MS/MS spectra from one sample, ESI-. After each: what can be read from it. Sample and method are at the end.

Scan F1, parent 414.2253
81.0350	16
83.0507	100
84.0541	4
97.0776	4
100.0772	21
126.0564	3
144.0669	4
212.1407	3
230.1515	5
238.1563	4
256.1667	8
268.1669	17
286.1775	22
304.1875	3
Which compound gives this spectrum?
Main product ions: 286.1775 C13H24N3O4-, 268.1669 C13H22N3O3-, 256.1667 C12H22N3O3-, 100.0772 C5H10NO-, 83.0507 C5H7O-, 81.0350 C5H5O-. Best ion formula, uncertain: C19H32N3O7-. Collision energy 50.

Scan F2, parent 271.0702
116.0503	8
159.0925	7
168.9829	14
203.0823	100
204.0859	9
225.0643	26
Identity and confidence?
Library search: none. No formula scored well. Neutral losses: CH2O2 to 225.0643. Fragments with one fitting formula: 159.0925 C10H11N2-, 116.0503 C8H6N-. Collision energy 25.

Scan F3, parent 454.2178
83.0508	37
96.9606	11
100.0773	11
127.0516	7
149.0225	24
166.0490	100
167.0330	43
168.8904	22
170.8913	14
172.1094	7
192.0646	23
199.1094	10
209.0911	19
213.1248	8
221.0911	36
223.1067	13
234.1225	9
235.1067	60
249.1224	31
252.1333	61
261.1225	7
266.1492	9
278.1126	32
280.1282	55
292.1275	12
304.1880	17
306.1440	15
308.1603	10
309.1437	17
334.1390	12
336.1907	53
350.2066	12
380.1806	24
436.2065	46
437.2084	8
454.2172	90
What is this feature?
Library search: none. No formula scored well. Neutral losses: H2O to 436.2065. Fragments with one fitting formula: 127.0516 C5H7N2O2-. Collision energy 50.

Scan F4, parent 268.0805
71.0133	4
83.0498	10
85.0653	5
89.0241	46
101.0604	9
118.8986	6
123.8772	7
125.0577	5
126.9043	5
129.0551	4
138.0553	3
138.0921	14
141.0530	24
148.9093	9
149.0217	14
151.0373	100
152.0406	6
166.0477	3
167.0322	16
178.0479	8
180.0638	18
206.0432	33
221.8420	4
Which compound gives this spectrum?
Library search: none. No formula scored well. Fragments with one fitting formula: 138.0921 C8H12NO-, 101.0604 C5H9O2-, 89.0241 C3H5O3-, 83.0498 C5H7O-. Possible markers: 89.0241 (lactate). Collision energy 50.

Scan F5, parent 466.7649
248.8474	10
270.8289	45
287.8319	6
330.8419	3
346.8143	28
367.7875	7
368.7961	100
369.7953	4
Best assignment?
Reads as inorganic or metal-containing ion. Collision energy 20.

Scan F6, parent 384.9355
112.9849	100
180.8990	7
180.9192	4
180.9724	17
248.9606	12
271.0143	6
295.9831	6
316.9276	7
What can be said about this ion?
Reads as inorganic or metal-containing ion. Collision energy 20.

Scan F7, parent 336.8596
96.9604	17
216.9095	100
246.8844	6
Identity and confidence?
Reads as inorganic or metal-containing ion. Collision energy 20.

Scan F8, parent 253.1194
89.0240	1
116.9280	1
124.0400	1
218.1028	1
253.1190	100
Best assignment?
C12H17N2O4-; most likely C12H18N2O4 as [M-H]-. No structure assigned. Collision energy 10.
Structure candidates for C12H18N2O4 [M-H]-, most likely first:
Pyridosine, Cc1cc(=O)c(O)cn1CCCCC(N)C(=O)O: 0.18
something else: 0.82

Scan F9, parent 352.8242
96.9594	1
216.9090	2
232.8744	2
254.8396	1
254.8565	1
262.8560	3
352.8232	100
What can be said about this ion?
Reads as inorganic or metal-containing ion. Collision energy 10.

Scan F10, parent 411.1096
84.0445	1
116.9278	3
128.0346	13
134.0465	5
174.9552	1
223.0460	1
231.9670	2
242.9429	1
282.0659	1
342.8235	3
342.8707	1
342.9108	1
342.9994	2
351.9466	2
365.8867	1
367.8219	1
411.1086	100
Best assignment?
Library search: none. No formula scored well. Fragments with one fitting formula: 128.0346 C5H6NO3-. Collision energy 10.

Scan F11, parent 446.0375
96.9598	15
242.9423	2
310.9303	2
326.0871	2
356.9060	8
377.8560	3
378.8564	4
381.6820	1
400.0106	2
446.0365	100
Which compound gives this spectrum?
Reads as inorganic or metal-containing ion. Collision energy 10.

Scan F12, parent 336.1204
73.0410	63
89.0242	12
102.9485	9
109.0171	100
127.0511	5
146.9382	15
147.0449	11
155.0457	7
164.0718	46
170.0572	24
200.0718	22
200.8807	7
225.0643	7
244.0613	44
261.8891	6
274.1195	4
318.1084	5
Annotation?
Fragment formulas: 164.0718 C9H10NO2-, 73.0410 C2H5N2O-. Tentatively Gly-Asp-Phe, NCC(=O)NC(CC(=O)O)C(=O)NC(Cc1ccccc1)C(=O)O or a related isomer (C15H19N3O6, [M-H]-). Likely class: Carboxylic acids and derivatives. Collision energy 30.
Structure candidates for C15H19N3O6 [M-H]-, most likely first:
Gly-Asp-Phe, NCC(=O)NC(CC(=O)O)C(=O)NC(Cc1ccccc1)C(=O)O: 0.57
something else: 0.43

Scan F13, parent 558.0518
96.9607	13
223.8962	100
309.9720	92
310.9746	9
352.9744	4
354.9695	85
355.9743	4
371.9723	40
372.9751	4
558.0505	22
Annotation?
Reads as inorganic or metal-containing ion. Collision energy 20.

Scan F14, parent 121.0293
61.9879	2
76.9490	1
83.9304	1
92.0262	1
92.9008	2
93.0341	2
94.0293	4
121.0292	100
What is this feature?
Composition C7H5O2-; not identified further. Collision energy 20.

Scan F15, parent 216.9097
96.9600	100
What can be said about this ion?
Reads as inorganic or metal-containing ion. Collision energy 30.

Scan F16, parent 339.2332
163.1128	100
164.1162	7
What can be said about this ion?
[M-H]- of C23H32O2, probably 2,2`-Methylenebis(6-tert-butyl-p-cresol), Cc1cc(Cc2cc(C)cc(C(C)(C)C)c2O)c(O)c(C(C)(C)C)c1. Likely class: Benzene and substituted derivatives. Collision energy 50.
Structure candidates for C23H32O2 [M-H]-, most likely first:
2,2`-Methylenebis(6-tert-butyl-p-cresol), Cc1cc(Cc2cc(C)cc(C(C)(C)C)c2O)c(O)c(C(C)(C)C)c1: 0.80
something else: 0.20

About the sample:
Study organism: Homo sapiens
Study: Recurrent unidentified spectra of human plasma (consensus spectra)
